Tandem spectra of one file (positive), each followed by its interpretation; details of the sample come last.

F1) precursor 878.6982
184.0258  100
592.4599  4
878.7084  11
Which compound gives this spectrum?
Ion formula probably C52H97NO7P+. A better scan would help confirm this. Elutes at 23.9 min.

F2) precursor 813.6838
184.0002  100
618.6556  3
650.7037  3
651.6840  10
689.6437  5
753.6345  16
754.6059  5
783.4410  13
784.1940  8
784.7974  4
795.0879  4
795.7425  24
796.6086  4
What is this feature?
Likely the lipid SM 42:2;O2 (C47H93N2O6P, [M+H]+). A better scan would help confirm this. Confidence 0.75. Elutes at 23.9 min.
Peak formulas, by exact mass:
- m/z 184.0002 C3H7NO6P+

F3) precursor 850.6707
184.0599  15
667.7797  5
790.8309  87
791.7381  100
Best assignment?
Ion formula probably C50H93NO7P+. A better scan would help confirm this. Much of the strong signal is not assigned to this ion. Elutes at 23.9 min.

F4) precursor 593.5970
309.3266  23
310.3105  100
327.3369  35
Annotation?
[M+H]+ of C38H76N2O2; probably CCCCCCCCCCCCCCCCCC(=O)NCCNC(=O)CCCCCCCCCCCCCCCCC or a near isomer. Confidence 0.75. Elutes at 23.9 min.
Peak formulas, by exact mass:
- m/z 327.3369 C20H43N2O+
- m/z 310.3105 C20H40NO+
- m/z 309.3266 C20H41N2+
Candidates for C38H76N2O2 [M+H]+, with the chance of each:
- 0.75 CCCCCCCCCCCCCCCCCC(=O)NCCNC(=O)CCCCCCCCCCCCCCCCC
- 0.25 something else

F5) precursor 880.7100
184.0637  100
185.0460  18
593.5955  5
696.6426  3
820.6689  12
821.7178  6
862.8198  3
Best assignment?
A weak lead: PC 44:2, C52H100NO8P, [M+H-H2O]+. A better scan would help confirm this. Confidence 0.61. Elutes at 24.0 min.
Peak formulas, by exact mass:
- m/z 820.6689 C50H93O6P+•

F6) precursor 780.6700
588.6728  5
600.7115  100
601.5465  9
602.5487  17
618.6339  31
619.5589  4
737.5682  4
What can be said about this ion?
Ion formula probably C47H90NO7+. A better scan would help confirm this. Much of the strong signal is not assigned to this ion. Elutes at 24.0 min.

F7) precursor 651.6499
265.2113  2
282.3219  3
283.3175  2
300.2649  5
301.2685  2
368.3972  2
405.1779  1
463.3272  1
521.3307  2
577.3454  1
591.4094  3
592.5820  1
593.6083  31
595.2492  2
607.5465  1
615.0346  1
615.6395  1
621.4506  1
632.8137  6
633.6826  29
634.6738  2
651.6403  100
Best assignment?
Likely inorganic or metal-containing ion. A better scan would help confirm this. Confidence 0.78. Elutes at 24.0 min.

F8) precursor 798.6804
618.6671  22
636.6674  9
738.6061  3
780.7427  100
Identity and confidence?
Ion formula probably C47H92NO8+. A better scan would help confirm this. Much of the strong signal is not assigned to this ion. Elutes at 24.1 min.

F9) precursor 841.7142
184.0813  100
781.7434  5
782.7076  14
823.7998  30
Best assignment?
Ion formula probably C49H98N2O6P+. Elutes at 24.1 min.

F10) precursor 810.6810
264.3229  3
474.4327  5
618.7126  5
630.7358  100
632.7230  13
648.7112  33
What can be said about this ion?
Ion formula C48H92NO8+; adduct and structure open. A better scan would help confirm this. Much of the strong signal is not assigned to this ion. Elutes at 24.2 min.

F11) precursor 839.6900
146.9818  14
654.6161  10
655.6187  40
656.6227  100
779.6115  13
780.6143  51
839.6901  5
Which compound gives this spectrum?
A weak lead: SM 42:1;O2, C47H95N2O6P, [M+Na]+. What was isolated is the M+2 isotope of that ion. Confidence 0.56. Elutes at 24.3 min.

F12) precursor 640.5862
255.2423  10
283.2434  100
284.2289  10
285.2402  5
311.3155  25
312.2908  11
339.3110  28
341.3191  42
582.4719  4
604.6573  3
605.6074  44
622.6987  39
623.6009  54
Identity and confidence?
Ion formula probably C39H78NO5+. Elutes at 24.3 min.

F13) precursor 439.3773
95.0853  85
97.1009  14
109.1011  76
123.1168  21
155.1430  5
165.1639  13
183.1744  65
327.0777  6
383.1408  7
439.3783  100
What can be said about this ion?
Ion formula probably C27H51O4+. Class: Glycerolipids. Confidence 0.80. Elutes at 24.4 min.
Peak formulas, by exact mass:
- m/z 439.3783 C27H51O4+ (precursor)
- m/z 183.1744 C12H23O+
- m/z 165.1639 C12H21+
- m/z 155.1430 C10H19O+
- m/z 123.1168 C9H15+
- m/z 109.1011 C8H13+
- m/z 97.1009 C7H13+
- m/z 95.0853 C7H11+

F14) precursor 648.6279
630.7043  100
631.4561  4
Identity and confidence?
Ion formula C42H82NO3+; adduct and structure open. A better scan would help confirm this. Much of the strong signal is not assigned to this ion. Elutes at 24.5 min.

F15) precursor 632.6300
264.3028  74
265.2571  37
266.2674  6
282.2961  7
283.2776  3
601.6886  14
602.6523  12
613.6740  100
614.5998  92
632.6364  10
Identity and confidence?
Ion formula C42H82NO2+; adduct and structure open. A better scan would help confirm this. Much of the strong signal is not assigned to this ion. Elutes at 24.5 min.

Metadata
Organism or sample type: Homo sapiens
Mass spectrometer: LTQ Velos ETD
Material: blood plasma
Method: LC-MS/MS lipidomics, positive mode
Data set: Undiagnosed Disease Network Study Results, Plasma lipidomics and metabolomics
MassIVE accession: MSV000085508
